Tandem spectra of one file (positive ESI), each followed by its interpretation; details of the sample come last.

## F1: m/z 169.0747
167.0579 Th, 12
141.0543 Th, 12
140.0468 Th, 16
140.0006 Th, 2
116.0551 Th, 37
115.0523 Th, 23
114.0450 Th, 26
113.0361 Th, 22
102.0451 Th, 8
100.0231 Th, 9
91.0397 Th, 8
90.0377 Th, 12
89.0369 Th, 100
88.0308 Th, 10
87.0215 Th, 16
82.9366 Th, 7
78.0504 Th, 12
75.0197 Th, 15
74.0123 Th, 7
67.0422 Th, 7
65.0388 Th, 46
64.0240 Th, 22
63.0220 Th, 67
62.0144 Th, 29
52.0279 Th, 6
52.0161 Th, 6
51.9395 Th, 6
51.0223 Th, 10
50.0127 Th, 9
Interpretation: [M+H]+ of C11H8N2; best candidate, uncertain: Norharman, c1ccc2c(c1)[nH]c1cnccc12. Confidence 0.52. tR 1.1 min.
Peak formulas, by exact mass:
  51.0223 C4H3+ (C7H6N2 lost)
  63.0220 C5H3+ (C6H6N2 lost)
  65.0388 C5H5+ (C6H4N2 lost)
  89.0369 C7H5+ (C4H4N2 lost)
  115.0523 C9H7+ (C2H2N2 lost)
Ranked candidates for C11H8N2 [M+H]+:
  Norharman, c1ccc2c(c1)[nH]c1cnccc12: 0.52
  C1=Cc2c[nH]c3cccc(c23)C=N1: 0.04
  none of these: 0.44

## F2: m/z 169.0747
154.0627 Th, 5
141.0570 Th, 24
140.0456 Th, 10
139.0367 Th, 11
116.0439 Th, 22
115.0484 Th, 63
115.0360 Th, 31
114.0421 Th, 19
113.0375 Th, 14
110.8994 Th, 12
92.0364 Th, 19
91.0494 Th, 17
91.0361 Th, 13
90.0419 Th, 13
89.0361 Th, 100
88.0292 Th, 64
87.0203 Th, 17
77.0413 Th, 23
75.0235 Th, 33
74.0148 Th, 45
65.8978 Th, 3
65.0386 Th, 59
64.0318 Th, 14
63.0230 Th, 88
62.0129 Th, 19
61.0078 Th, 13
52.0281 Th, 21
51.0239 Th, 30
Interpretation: The ion is C11H9N2+. Confidence 1.00. tR 1.1 min.
Peak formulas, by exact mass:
  51.0239 C4H3+ (C7H6N2 lost)
  63.0230 C5H3+ (C6H6N2 lost)
  65.0386 C5H5+ (C6H4N2 lost)
  113.0375 C9H5+ (C2H4N2 lost)

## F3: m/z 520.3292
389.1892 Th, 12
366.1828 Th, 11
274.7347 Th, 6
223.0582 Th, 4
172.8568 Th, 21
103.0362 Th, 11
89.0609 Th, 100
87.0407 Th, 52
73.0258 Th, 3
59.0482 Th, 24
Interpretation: [M+NH4]+ of C22H46O12, probably undecaethylene glycol, OCCOCCOCCOCCOCCOCCOCCOCCOCCOCCOCCO. This scan alone may not settle the call. Confidence 0.78. tR 1.1 min.
Peak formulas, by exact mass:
  59.0482 C3H7O+
  89.0609 C4H9O2+ from *CCOCCO
  223.0582 C11H11O5+
Ranked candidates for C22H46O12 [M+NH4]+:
  undecaethylene glycol, OCCOCCOCCOCCOCCOCCOCCOCCOCCOCCOCCO: 0.78
  none of these: 0.22

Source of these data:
Organism or sample type: Antarctic bacteria
Acquired on: Agilent QTOF
Medium: ES
Treatment: sodium nitroprusside (SNP)
Project: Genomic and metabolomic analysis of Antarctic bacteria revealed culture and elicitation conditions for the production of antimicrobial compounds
Tags: Metabolome, Antarctic, Bacteria
MassIVE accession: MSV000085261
